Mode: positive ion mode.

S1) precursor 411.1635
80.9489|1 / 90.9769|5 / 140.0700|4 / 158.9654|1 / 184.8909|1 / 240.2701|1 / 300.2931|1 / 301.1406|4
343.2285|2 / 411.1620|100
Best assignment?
Tentative composition C18H28NaO9+. This ion alone may not settle the call. Observed at 10.8 min.

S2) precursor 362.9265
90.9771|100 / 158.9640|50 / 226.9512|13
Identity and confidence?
Probably not a sample metabolite as such: salt cluster ion, C2H9O10SNa6+. (p = 0.97). Observed at 10.8 min.

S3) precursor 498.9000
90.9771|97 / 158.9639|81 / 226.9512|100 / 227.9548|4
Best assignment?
Probably not a sample metabolite as such: salt cluster ion, C7H3O10F6Na6+. (p = 0.96). Observed at 10.8 min.

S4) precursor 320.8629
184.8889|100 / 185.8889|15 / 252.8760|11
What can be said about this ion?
Likely inorganic or metal-containing ion. (p = 0.80). Observed at 10.8 min.

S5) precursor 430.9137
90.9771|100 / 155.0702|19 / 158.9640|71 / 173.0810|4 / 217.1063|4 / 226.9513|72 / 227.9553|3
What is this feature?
Likely inorganic or metal-containing ion. (p = 0.80). Observed at 10.8 min.

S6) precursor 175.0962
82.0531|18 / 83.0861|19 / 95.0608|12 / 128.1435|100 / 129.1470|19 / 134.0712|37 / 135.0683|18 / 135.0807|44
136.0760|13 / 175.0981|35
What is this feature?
Composition C9H11N4+; not identified further. A better scan would help confirm this. (p = 0.94). Observed at 10.9 min.

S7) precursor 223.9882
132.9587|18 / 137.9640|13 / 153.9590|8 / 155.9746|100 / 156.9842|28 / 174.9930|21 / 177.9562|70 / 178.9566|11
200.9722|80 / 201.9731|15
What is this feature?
Likely inorganic or metal-containing ion. (p = 0.80). Observed at 10.9 min.

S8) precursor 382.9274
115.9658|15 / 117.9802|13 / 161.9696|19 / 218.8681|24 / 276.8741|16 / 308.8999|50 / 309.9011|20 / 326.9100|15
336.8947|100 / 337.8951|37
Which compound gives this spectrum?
Likely inorganic or metal-containing ion. (p = 0.80). Observed at 10.9 min.

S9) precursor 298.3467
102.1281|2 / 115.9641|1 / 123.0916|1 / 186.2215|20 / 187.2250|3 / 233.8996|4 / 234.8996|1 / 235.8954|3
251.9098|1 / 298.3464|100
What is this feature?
Tentative composition C20H44N+. (p = 0.84). Observed at 10.9 min.

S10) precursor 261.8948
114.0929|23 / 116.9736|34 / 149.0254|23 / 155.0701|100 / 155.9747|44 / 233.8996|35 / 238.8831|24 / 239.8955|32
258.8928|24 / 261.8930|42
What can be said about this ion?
Likely inorganic or metal-containing ion. (p = 0.80). Observed at 10.9 min.

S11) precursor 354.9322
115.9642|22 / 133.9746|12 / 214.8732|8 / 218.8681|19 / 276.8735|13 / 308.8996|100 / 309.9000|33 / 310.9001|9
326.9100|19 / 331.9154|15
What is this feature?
Likely inorganic or metal-containing ion. (p = 0.80). Observed at 10.9 min.

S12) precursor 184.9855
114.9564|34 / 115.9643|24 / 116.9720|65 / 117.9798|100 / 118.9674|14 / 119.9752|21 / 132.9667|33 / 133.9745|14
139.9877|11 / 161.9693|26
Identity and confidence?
Likely inorganic or metal-containing ion. (p = 0.80). Observed at 10.9 min.

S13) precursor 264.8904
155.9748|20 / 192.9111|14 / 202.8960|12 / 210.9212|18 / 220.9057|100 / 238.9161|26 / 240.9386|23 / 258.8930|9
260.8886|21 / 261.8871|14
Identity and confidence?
Likely inorganic or metal-containing ion. (p = 0.80). Observed at 10.9 min.

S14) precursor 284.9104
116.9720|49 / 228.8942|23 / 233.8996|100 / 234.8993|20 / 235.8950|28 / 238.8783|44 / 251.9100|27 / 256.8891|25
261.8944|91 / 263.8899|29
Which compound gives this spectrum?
Likely inorganic or metal-containing ion. (p = 0.80). Observed at 10.9 min.

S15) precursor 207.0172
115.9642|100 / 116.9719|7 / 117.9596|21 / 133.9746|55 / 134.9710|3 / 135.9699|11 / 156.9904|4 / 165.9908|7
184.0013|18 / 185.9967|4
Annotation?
Likely inorganic or metal-containing ion. (p = 0.80). Observed at 10.9 min.

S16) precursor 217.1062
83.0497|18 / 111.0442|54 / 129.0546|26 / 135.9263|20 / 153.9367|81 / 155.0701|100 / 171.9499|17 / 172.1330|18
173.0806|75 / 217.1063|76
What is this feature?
[M+H]+ of C10H16O5; best candidate, uncertain: Lactone G (AA-DEG), O=C1CCCCC(=O)OCCOCCO1. (p = 0.67). Observed at 10.9 min.
Possible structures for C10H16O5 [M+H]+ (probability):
Lactone G (AA-DEG), O=C1CCCCC(=O)OCCOCCO1: 0.67
other: 0.33

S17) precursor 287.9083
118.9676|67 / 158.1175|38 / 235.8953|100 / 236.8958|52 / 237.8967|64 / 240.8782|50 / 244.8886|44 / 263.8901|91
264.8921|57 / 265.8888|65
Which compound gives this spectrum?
Likely inorganic or metal-containing ion. (p = 0.80). Observed at 10.9 min.

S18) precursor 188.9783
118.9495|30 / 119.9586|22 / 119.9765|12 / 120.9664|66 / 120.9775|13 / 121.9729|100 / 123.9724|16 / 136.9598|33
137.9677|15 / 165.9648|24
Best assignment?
Likely inorganic or metal-containing ion. (p = 0.80). Observed at 10.9 min.

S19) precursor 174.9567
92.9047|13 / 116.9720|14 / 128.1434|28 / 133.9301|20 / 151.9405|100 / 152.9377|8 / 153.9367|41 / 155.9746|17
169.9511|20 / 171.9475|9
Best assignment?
Likely inorganic or metal-containing ion. (p = 0.80). Observed at 10.9 min.

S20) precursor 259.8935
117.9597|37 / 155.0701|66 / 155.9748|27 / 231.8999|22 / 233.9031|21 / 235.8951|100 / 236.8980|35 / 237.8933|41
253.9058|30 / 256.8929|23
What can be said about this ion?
Likely inorganic or metal-containing ion. (p = 0.80). Observed at 10.9 min.

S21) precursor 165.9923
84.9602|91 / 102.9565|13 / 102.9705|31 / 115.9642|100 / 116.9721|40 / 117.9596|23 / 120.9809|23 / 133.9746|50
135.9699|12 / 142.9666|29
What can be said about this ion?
Likely inorganic or metal-containing ion. (p = 0.80). Observed at 10.9 min.

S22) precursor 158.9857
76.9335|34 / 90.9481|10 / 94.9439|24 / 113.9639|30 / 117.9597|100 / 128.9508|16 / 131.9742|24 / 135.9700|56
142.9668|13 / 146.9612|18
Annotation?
Likely inorganic or metal-containing ion. (p = 0.80). Observed at 11.0 min.

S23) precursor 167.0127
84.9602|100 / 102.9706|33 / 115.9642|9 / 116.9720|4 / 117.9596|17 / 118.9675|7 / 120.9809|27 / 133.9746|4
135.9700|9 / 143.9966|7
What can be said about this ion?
Likely inorganic or metal-containing ion. (p = 0.80). Observed at 11.0 min.

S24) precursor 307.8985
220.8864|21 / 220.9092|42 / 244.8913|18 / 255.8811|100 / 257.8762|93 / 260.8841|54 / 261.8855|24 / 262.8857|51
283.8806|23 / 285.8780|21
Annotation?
Likely inorganic or metal-containing ion. (p = 0.80). Observed at 11.0 min.

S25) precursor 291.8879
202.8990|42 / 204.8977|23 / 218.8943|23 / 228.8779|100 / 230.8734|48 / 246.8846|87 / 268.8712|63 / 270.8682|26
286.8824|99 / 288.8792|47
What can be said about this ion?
Likely inorganic or metal-containing ion. (p = 0.80). Observed at 11.0 min.

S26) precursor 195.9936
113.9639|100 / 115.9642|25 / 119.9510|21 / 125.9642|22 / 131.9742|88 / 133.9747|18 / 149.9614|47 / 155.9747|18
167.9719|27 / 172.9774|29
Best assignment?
Likely inorganic or metal-containing ion. (p = 0.80). Observed at 11.0 min.

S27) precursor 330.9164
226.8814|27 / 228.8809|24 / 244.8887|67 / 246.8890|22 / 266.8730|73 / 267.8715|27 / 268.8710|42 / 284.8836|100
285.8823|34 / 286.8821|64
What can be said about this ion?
Likely inorganic or metal-containing ion. (p = 0.80). Observed at 11.0 min.

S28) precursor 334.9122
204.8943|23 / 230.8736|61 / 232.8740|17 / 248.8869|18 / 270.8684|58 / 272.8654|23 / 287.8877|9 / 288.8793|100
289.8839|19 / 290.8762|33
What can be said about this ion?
Likely inorganic or metal-containing ion. (p = 0.80). Observed at 11.0 min.

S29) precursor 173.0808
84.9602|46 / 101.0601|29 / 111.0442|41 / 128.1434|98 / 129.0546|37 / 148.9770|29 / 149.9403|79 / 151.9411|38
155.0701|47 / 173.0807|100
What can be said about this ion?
Composition C8H13O4+; not identified further. A better scan would help confirm this. Much of the strong signal is not assigned to this ion. Observed at 11.0 min.

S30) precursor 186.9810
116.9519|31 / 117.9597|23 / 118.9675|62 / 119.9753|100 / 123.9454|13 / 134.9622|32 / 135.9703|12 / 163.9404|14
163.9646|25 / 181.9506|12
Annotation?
Likely inorganic or metal-containing ion. (p = 0.80). Observed at 11.0 min.

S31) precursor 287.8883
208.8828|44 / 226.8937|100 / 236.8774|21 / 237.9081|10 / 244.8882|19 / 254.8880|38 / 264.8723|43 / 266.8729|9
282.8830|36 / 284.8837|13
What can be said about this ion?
Likely inorganic or metal-containing ion. (p = 0.80). Observed at 11.0 min.

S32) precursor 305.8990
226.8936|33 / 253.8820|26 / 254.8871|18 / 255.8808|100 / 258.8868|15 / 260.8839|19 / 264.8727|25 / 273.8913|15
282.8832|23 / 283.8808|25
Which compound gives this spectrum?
Likely inorganic or metal-containing ion. (p = 0.80). Observed at 11.0 min.

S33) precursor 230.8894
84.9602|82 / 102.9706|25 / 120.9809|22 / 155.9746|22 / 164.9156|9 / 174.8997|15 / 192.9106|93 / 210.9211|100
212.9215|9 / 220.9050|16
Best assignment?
Likely inorganic or metal-containing ion. (p = 0.80). Observed at 11.0 min.

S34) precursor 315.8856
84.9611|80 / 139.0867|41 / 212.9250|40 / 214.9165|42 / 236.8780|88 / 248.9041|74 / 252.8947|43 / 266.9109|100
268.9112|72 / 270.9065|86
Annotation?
No formula scored well. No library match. Observed at 11.0 min.

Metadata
Organism: Homo sapiens
Acquired on: Q Exactive
Preparation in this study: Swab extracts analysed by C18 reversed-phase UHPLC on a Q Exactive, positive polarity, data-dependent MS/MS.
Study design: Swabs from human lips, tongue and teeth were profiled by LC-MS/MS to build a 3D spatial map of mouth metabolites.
Method: C18 RP-UHPLC, Q Exactive, positive mode
Material: mouth swab
Study: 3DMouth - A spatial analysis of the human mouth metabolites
